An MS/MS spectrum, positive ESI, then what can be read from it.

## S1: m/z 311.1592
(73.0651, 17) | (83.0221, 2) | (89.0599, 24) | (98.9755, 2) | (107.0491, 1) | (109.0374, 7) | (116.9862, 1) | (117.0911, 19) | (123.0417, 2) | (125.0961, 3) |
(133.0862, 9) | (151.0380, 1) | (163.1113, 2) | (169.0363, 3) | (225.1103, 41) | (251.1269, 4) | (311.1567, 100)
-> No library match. No formula scored well. Low-mass fragments fit 133.0862 C6H13O3+, 125.0961 C8H13O+, 117.0911 C6H13O2+, 89.0599 C4H9O2+, 73.0651 C4H9O+. Possible markers: 133.0862 (polyethylene glycol unit), 89.0599 (polyethylene glycol unit). Eluted at 154 s.

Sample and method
Source: Homo sapiens
Mass spectrometer: Q Exactive
Time: day 10
Treatment: bacteriophage therapy with antibiotics
Extract: ethanol-water (1:1)
Material: skin swab
Method: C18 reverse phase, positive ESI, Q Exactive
Clinical group: Staphylococcus aureus device infection
Title: Bacteriophage
Tags: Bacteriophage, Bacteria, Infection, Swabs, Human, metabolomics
